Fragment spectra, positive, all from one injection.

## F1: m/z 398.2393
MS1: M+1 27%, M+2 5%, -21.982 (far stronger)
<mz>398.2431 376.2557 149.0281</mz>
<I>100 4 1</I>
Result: Best ion formula, uncertain: C21H33N3NaO3+. This ion alone may not settle the call. Retention 0.5 min.

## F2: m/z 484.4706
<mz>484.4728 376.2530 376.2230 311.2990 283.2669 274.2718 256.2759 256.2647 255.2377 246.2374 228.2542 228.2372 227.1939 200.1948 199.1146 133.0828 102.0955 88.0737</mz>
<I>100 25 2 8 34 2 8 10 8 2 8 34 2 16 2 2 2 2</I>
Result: Best ion formula, uncertain: C30H62NO3+. This spectrum alone may not be enough to confirm it. Some main peaks are unassigned, so the spectrum may be mixed. Retention 0.5 min.

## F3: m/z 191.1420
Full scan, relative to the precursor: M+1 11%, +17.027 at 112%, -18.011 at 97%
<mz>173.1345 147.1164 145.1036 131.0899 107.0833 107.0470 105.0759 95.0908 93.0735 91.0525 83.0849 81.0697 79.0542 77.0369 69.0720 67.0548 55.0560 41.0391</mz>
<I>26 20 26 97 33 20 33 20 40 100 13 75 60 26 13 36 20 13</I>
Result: Ion formula C13H19O+; adduct and structure open. This ion alone may not settle the call. Some main peaks are unassigned, so the spectrum may be mixed. Retention 0.5 min.

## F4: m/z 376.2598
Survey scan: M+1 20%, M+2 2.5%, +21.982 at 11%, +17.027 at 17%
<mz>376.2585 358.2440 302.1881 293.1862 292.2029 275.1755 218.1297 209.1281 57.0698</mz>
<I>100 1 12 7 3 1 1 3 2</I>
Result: [M+H]+ of C21H33N3O3, probably CC(C)(C)C(=O)Nc1cc(NC(=O)C(C)(C)C)cc(NC(=O)C(C)(C)C)c1. Retention 0.5 min.
Assigned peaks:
- 376.2585: precursor
- 302.1881: C17H24N3O2+ (loss of C4H10O)
- 293.1862: C16H25N2O3+ (loss of C5H9N)
- 275.1755: C16H23N2O2+ (piece *c1cc(NC(=O)C(C)(C)C)cc(NC(=O)C(C)(C)C)c1)
- 218.1297: C12H16N3O+ (loss of C9H18O2)
- 209.1281: C11H17N2O2+ (loss of C10H17NO)
- 57.0698: C4H9+ (piece *C(C)(C)C)
Candidates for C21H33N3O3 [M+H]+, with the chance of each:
- CC(C)(C)C(=O)Nc1cc(NC(=O)C(C)(C)C)cc(NC(=O)C(C)(C)C)c1 76%
- something else 24%

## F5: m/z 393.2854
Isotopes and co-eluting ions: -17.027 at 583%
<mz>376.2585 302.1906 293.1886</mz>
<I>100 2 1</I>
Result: Tentatively CC(C)(C)C(=O)Nc1cc(NC(=O)C(C)(C)C)cc(NC(=O)C(C)(C)C)c1 (C21H33N3O3, [M+NH4]+). A better scan would help confirm this. Retention 0.5 min.
Assigned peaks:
- 376.2585: C21H34N3O3+ (loss of NH3)
Candidates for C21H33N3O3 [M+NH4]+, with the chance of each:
- CC(C)(C)C(=O)Nc1cc(NC(=O)C(C)(C)C)cc(NC(=O)C(C)(C)C)c1 55%
- something else 45%

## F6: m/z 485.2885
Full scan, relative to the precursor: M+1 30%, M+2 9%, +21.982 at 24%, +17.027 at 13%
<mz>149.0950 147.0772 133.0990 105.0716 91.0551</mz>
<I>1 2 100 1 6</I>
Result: Ion formula C29H41O6+; adduct and structure open. This ion alone may not settle the call. Some main peaks are unassigned, so the spectrum may be mixed. Retention 0.5 min.

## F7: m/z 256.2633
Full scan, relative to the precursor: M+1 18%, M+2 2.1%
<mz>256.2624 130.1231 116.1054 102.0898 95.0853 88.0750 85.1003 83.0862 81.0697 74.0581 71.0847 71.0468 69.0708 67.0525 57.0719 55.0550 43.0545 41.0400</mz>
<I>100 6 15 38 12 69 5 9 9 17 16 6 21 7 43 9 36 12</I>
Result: [M+H]+ of C16H33NO; probably Palmitamide, CCCCCCCCCCCCCCCC(N)=O or a near isomer. Retention 0.5 min.
Assigned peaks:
- 256.2624: precursor
- 130.1231: C7H16NO+ (loss of C9H18)
- 116.1054: C6H14NO+ (loss of C10H20)
- 102.0898: C5H12NO+ (loss of C11H22)
- 95.0853: C7H11+ (loss of C9H23NO)
- 88.0750: C4H10NO+ (loss of C12H24)
- 85.1003: C6H13+ (loss of C10H21NO)
- 83.0862: C6H11+ (loss of C10H23NO)
- 81.0697: C6H9+ (loss of C10H25NO)
- 71.0847: C5H11+ (loss of C11H23NO)
- 69.0708: C5H9+ (loss of C11H25NO)
- 55.0550: C4H7+
- 43.0545: C3H7+
- 41.0400: C3H5+
Candidates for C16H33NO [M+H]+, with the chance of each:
- Palmitamide, CCCCCCCCCCCCCCCC(N)=O 85%
- something else 15%

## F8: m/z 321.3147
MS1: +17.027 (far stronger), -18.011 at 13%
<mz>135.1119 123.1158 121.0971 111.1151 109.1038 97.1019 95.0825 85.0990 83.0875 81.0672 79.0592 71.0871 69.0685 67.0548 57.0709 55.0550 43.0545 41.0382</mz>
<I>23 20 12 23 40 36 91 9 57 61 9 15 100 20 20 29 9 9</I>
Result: Ion formula C22H41O+; adduct and structure open. This ion alone may not settle the call. Some main peaks are unassigned, so the spectrum may be mixed. Retention 0.5 min.

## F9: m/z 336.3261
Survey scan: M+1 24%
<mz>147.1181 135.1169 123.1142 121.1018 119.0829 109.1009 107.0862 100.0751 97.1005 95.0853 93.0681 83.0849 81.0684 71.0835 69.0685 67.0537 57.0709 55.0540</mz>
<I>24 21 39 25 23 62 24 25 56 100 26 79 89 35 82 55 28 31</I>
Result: A weak lead: FA 22:2 amide, C22H41NO, [M+H]+. Retention 0.5 min.
Assigned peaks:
- 147.1181: C11H15+ (loss of C11H27NO)
- 135.1169: C10H15+
- 121.1018: C9H13+
- 109.1009: C8H13+
- 107.0862: C8H11+
- 100.0751: C5H10NO+
- 97.1005: C7H13+
- 95.0853: C7H11+
- 83.0849: C6H11+
- 81.0684: C6H9+
- 69.0685: C5H9+
- 67.0537: C5H7+
- 57.0709: C4H9+
- 55.0540: C4H7+

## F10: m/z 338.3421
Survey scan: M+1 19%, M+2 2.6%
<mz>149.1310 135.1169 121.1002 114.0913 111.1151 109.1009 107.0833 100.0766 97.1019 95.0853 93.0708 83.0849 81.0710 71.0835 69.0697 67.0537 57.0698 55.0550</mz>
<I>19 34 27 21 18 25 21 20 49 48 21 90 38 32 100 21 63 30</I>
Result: Likely formula C22H43NO ([M+H]+, ion C22H44NO+). Class: Fatty Acyls. Retention 0.5 min.
Assigned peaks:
- 149.1310: C11H17+ (loss of C11H27NO)
- 135.1169: C10H15+
- 121.1002: C9H13+
- 114.0913: C6H12NO+
- 109.1009: C8H13+
- 100.0766: C5H10NO+
- 97.1019: C7H13+
- 95.0853: C7H11+
- 93.0708: C7H9+
- 83.0849: C6H11+
- 81.0710: C6H9+
- 69.0697: C5H9+
- 67.0537: C5H7+
- 57.0698: C4H9+
- 55.0550: C4H7+

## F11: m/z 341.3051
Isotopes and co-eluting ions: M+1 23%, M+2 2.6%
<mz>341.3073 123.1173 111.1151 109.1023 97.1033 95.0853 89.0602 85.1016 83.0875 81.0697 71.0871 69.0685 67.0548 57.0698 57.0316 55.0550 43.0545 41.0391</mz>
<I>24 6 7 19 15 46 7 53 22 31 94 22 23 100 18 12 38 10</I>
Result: A weak lead: MG 18:0, C21H42O4, [M+H-H2O]+. Retention 0.5 min.
Assigned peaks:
- 341.3073: precursor
- 123.1173: C9H15+
- 109.1023: C8H13+
- 95.0853: C7H11+
- 85.1016: C6H13+
- 81.0697: C6H9+
- 69.0685: C5H9+
- 67.0548: C5H7+
- 57.0698: C4H9+
- 55.0550: C4H7+
- 43.0545: C3H7+
- 41.0391: C3H5+

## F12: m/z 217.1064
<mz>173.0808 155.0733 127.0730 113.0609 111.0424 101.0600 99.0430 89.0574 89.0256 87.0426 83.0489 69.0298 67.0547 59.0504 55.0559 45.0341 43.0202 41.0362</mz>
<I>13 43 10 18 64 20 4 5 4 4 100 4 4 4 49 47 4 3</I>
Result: [M+H]+ of C10H16O5; probably Lactone G (AA-DEG), O=C1CCCCC(=O)OCCOCCO1 or a near isomer. Retention 0.5 min.
Assigned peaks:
- 173.0808: C8H13O4+ (loss of C2H4O)
- 113.0609: C6H9O2+ (loss of C4H8O3)
- 101.0600: C5H9O2+ (loss of C5H8O3)
- 99.0430: C5H7O2+ (loss of C5H10O3)
- 87.0426: C4H7O2+ (loss of C6H10O3)
- 83.0489: C5H7O+ (loss of C5H10O4)
- 67.0547: C5H7+ (loss of C5H10O5)
- 45.0341: C2H5O+ (loss of C8H12O4)
Candidates, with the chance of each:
- Lactone G (AA-DEG), O=C1CCCCC(=O)OCCOCCO1 as [M+H]+ 32%
- bis(2-hydroxyethyl) hexanedioate, O=C(CCCCC(=O)OCCO)OCCO as [M+H-H2O]+ 4%
- something else 64%

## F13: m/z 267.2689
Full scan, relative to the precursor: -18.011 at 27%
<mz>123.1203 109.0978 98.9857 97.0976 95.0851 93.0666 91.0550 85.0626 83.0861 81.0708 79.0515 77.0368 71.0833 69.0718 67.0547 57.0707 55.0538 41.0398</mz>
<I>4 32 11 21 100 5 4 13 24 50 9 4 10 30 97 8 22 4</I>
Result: Best ion formula, uncertain: C18H35O+. Retention 0.5 min.
Assigned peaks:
- 95.0851: C7H11+ (loss of C11H24O)
- 83.0861: C6H11+ (loss of C12H24O)
- 81.0708: C6H9+ (loss of C12H26O)
- 67.0547: C5H7+
- 57.0707: C4H9+
- 55.0538: C4H7+
- 41.0398: C3H5+

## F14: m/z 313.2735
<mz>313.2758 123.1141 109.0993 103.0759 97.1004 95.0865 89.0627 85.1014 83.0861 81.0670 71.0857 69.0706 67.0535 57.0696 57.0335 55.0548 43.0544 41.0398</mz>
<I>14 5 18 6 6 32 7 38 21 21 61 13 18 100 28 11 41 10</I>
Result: Probably MG 16:0, C19H38O4, as [M+H-H2O]+. Retention 0.5 min.
Assigned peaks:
- 313.2758: precursor
- 103.0759: C5H11O2+
- 97.1004: C7H13+
- 95.0865: C7H11+
- 85.1014: C6H13+
- 83.0861: C6H11+
- 71.0857: C5H11+
- 69.0706: C5H9+
- 67.0535: C5H7+
- 57.0696: C4H9+
- 57.0335: C3H5O+
- 55.0548: C4H7+
- 43.0544: C3H7+
- 41.0398: C3H5+

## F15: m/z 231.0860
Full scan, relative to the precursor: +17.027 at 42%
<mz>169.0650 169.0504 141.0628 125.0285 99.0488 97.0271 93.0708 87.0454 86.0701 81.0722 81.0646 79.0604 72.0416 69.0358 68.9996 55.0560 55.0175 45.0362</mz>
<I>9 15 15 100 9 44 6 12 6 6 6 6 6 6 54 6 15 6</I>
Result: Best ion formula, uncertain: C10H15O6+. A better scan would help confirm this. Some main peaks are unassigned, so the spectrum may be mixed. Retention 0.5 min.

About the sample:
Source: Homo sapiens
Mass spectrometer: ABI Sciex 6600 TripleTOF
Study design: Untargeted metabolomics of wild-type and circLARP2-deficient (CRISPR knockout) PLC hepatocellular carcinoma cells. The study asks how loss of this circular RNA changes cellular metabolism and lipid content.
Run details: genotype: circLARP2 knockout; material: Cultured cells; strain: PLC/PRF/5 (PLC) hepatocellular carcinoma cell line; chromatography: HILIC; ACQUITY UPLC BEH Amide (100 x 2.1mm,1.7um)
Dataset: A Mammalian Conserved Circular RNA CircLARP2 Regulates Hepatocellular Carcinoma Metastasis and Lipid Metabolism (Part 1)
